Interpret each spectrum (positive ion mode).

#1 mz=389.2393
m/z:86.0969; y:100; id:C5H12N+
m/z:110.0714; y:52; id:C5H8N3+
m/z:120.0812; y:59; id:C8H10N+
m/z:129.1027; y:36; id:C6H13N2O+
m/z:132.1009; y:27
m/z:136.0765; y:58; id:C8H10NO+
m/z:143.1183; y:45; id:C7H15N2O+
m/z:159.0773; y:22; id:C6H11N2O3+
m/z:173.1287; y:67; id:C8H17N2O2+
m/z:187.1448; y:50; id:C9H19N2O2+
Result: Likely formula C17H32N4O6 ([M+H]+, ion C17H33N4O6+). This scan alone may not settle the call. Elutes at 214 s.

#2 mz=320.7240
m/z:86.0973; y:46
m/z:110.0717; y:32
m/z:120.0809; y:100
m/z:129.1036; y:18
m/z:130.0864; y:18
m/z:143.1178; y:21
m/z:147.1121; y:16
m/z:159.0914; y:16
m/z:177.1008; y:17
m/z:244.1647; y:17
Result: By mass alone: 120.0809 C8H10N+, 86.0973 C5H12N+. Often a marker: 120.0809 (phenylalanine immonium), 86.0973 (leucine or isoleucine immonium); isomers are possible. Elutes at 215 s.

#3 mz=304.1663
m/z:120.0817; y:5; id:C8H10N+
m/z:130.0653; y:8; id:C9H8N+
m/z:132.0807; y:12; id:C9H10N+
m/z:144.0812; y:14; id:C10H10N+
m/z:146.0604; y:37; id:C9H8NO+
m/z:159.0915; y:29; id:C10H11N2+
m/z:170.0609; y:11; id:C11H8NO+
m/z:188.0710; y:100; id:C11H10NO2+
m/z:189.0746; y:10
m/z:205.0977; y:8; id:C11H13N2O2+ loss of C5H9NO
Result: [M+H]+ of C16H21N3O3; a weak lead is Val-trp, CC(C)C(N)C(=O)NC(Cc1c[nH]c2ccccc12)C(=O)O or something close to it. Class: Carboxylic acids and derivatives. Elutes at 216 s.
Candidates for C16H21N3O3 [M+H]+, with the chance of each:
0.63 Val-trp, CC(C)C(N)C(=O)NC(Cc1c[nH]c2ccccc12)C(=O)O
0.07 2-(2-aminopentanoylamino)-3-(1H-indol-3-yl)propanoic acid, CCCC(N)C(=O)NC(Cc1c[nH]c2ccccc12)C(=O)O
0.04 tryptophylvaline, CC(C)C(NC(=O)C(N)Cc1c[nH]c2ccccc12)C(=O)O
0.26 other

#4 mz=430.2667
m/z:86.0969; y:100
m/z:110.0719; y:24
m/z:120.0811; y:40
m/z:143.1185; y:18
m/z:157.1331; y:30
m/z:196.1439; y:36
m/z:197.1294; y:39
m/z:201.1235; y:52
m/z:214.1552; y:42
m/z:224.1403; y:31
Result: Candidate ion formulas, none certain: C19H36N5O6+ 0.08. By mass alone: 143.1185 C7H15N2O+, 120.0811 C8H10N+, 86.0969 C5H12N+. Often a marker: 120.0811 (phenylalanine immonium), 86.0969 (leucine or isoleucine immonium); isomers are possible. Elutes at 217 s.

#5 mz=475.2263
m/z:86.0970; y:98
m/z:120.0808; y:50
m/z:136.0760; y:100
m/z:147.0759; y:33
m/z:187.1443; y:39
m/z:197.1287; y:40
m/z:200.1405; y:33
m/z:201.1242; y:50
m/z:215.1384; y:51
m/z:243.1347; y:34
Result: By mass alone: 147.0759 C5H11N2O3+, 136.0760 C8H10NO+, 120.0808 C8H10N+, 86.0970 C5H12N+. Often a marker: 136.0760 (tyrosine immonium), 120.0808 (phenylalanine immonium), 86.0970 (leucine or isoleucine immonium); isomers are possible. Elutes at 219 s.

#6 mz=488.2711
m/z:86.0966; y:85; id:C5H12N+
m/z:120.0806; y:34; id:C8H10N+
m/z:157.1342; y:34; id:C8H17N2O+
m/z:173.1297; y:27; id:C8H17N2O2+
m/z:183.1138; y:49; id:C9H15N2O2+
m/z:185.1275; y:34
m/z:201.1233; y:83; id:C9H17N2O3+
m/z:215.1385; y:35; id:C10H19N2O3+
m/z:229.1180; y:100; id:C10H17N2O4+
m/z:230.1154; y:34
Result: Best ion formula, uncertain: C21H38N5O8+. Elutes at 220 s.

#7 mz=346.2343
m/z:84.0437; y:4; id:C4H6NO+
m/z:86.0963; y:25; id:C5H12N+
m/z:101.0707; y:13; id:C4H9N2O+
m/z:110.0716; y:7; id:C5H8N3+
m/z:120.0809; y:10; id:C8H10N+
m/z:142.1225; y:24; id:C8H16NO+
m/z:143.1185; y:12; id:C7H15N2O+
m/z:187.1443; y:100; id:C9H19N2O2+
m/z:188.1467; y:8
Result: [M+H]+ of C16H31N3O5; a weak lead is Thr-Leu-Ile, CCC(C)C(NC(=O)C(CC(C)C)NC(=O)C(N)C(C)O)C(=O)O or something close to it. Class: Polypeptides. Elutes at 223 s.
Candidates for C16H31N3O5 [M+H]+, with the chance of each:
0.10 Thr-Ile-Leu, CCC(C)C(NC(=O)C(N)C(C)O)C(=O)NC(CC(C)C)C(=O)O
0.08 Thr-Ile-Ile, CCC(C)C(NC(=O)C(NC(=O)C(N)C(C)O)C(C)CC)C(=O)O
0.05 Thr-Leu-Ile, CCC(C)C(NC(=O)C(CC(C)C)NC(=O)C(N)C(C)O)C(=O)O
0.04 Thr-Leu-Leu, CC(C)CC(NC(=O)C(CC(C)C)NC(=O)C(N)C(C)O)C(=O)O
0.73 other

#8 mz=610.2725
m/z:86.0967; y:84; id:C5H12N+
m/z:120.0809; y:59; id:C8H10N+
m/z:166.0862; y:42; id:C9H12NO2+
m/z:201.1231; y:92; id:C9H17N2O3+
m/z:203.0677; y:76; id:C7H11N2O5+
m/z:217.0832; y:64; id:C8H13N2O5+
m/z:245.0773; y:87; id:C9H13N2O6+
m/z:277.1188; y:100; id:C14H17N2O4+
m/z:316.1490; y:45
m/z:332.1088; y:58
Result: Best ion formula, uncertain: C27H40N5O11+. Elutes at 223 s.

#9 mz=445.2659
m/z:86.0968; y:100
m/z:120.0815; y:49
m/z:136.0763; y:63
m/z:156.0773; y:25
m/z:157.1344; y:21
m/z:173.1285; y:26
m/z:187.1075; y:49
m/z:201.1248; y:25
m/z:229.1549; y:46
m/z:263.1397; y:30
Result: By mass alone: 157.1344 C8H17N2O+, 136.0763 C8H10NO+, 120.0815 C8H10N+, 86.0968 C5H12N+. Often a marker: 136.0763 (tyrosine immonium), 120.0815 (phenylalanine immonium), 86.0968 (leucine or isoleucine immonium); isomers are possible. Elutes at 225 s.

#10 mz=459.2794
m/z:86.0963; y:100; id:C5H12N+
m/z:132.1020; y:36; id:C6H14NO2+
m/z:136.0757; y:32; id:C8H10NO+
m/z:171.1494; y:87; id:C9H19N2O+
m/z:197.1296; y:57; id:C10H17N2O2+
m/z:199.1810; y:33; id:C11H23N2O+
m/z:201.1231; y:50; id:C9H17N2O3+
m/z:215.1389; y:42; id:C10H19N2O3+
m/z:229.1188; y:43; id:C10H17N2O4+
m/z:243.1342; y:96; id:C11H19N2O4+
Result: Best ion formula, uncertain: C21H39N4O7+. This scan alone may not settle the call. Elutes at 228 s.

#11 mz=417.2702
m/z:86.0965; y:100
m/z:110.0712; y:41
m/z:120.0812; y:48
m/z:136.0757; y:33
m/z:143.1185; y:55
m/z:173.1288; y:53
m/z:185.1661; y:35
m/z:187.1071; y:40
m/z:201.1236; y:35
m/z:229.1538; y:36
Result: By mass alone: 143.1185 C7H15N2O+, 120.0812 C8H10N+, 110.0712 C5H8N3+, 86.0965 C5H12N+. Often a marker: 120.0812 (phenylalanine immonium), 110.0712 (histidine immonium), 86.0965 (leucine or isoleucine immonium); isomers are possible. Elutes at 229 s.

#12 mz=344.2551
m/z:86.0967; y:100; id:C5H12N+
m/z:87.1003; y:7
m/z:120.0809; y:8; id:C8H10N+
m/z:132.1014; y:6; id:C6H14NO2+
m/z:183.1486; y:6; id:C10H19N2O+
m/z:185.1653; y:36; id:C10H21N2O+
m/z:199.1794; y:12
m/z:229.1548; y:29; id:C11H21N2O3+
m/z:231.1695; y:5
m/z:245.1862; y:5; id:C12H25N2O3+ loss of C5H9NO
Result: [M+H]+ of C17H33N3O4; a weak lead is Leu-Val-Ile, CCC(C)C(NC(=O)C(NC(=O)C(N)CC(C)C)C(C)C)C(=O)O or something close to it. Class: Polypeptides. Elutes at 231 s.

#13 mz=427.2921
m/z:86.0969; y:43; id:C5H12N+
m/z:110.0716; y:9; id:C5H8N3+
m/z:120.0811; y:18; id:C8H10N+
m/z:136.0755; y:11; id:C8H10NO+
m/z:169.1360; y:11
m/z:185.1661; y:27; id:C10H21N2O+
m/z:187.1093; y:9
m/z:215.1390; y:100; id:C10H19N2O3+
m/z:216.1423; y:11
m/z:229.1555; y:18; id:C11H21N2O3+
Result: Likely formula C21H38N4O5 ([M+H]+, ion C21H39N4O5+). Elutes at 231 s.
Candidates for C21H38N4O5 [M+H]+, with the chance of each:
0.07 CC(C)CC(NC(=O)C(N)C(C)C)C(=O)N1CCCC1C(=O)NC(C(=O)O)C(C)C
0.03 CCC(C)C(NC(=O)C(N)C(C)C)C(=O)N1CCCC1C(=O)NC(C(=O)O)C(C)C (in silico)
0.03 CC(C)CC(N)C(=O)NC(C(=O)N1CCCC1C(=O)NC(C(=O)O)C(C)C)C(C)C (in silico)
0.87 other

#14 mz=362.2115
m/z:86.0968; y:16; id:C5H12N+
m/z:104.0532; y:20; id:C4H10NS+
m/z:120.0803; y:27; id:C8H10N+
m/z:136.0748; y:10
m/z:158.1006; y:100; id:C8H16NS+
m/z:159.0991; y:9
m/z:171.1495; y:23; id:C9H19N2O+
m/z:201.1246; y:12; id:C9H17N2O3+
m/z:203.1214; y:83; id:C9H19N2OS+
m/z:215.1381; y:11
Result: Likely formula C16H31N3O4S ([M+H]+, ion C16H32N3O4S+). Elutes at 232 s.

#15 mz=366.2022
m/z:84.0811; y:9; id:C5H10N+
m/z:86.0970; y:47; id:C5H12N+
m/z:110.0718; y:10; id:C5H8N3+
m/z:120.0811; y:85; id:C8H10N+
m/z:128.1064; y:16; id:C7H14NO+
m/z:152.0575; y:16; id:C7H8N2O2+•
m/z:173.1286; y:100; id:C8H17N2O2+
m/z:201.1236; y:34; id:C9H17N2O3+
m/z:229.1185; y:10; id:C10H17N2O4+
m/z:298.1430; y:12
Result: [M+H]+ of C18H27N3O5; a weak lead is Leu-Ser-Phe, CC(C)CC(N)C(=O)NC(CO)C(=O)NC(Cc1ccccc1)C(=O)O or something close to it. Class: Polypeptides. Elutes at 235 s.

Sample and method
Sample origin: Kyphosus
Mass spectrometer: maXis
Run details: method: polar C18, ESI positive, DDA, maXis HD; extract: 50% MeOH/H2O; gut section: hindgut 2; material: gut digesta
Dataset: Fishgut Samples from Kona June 2019
Tags: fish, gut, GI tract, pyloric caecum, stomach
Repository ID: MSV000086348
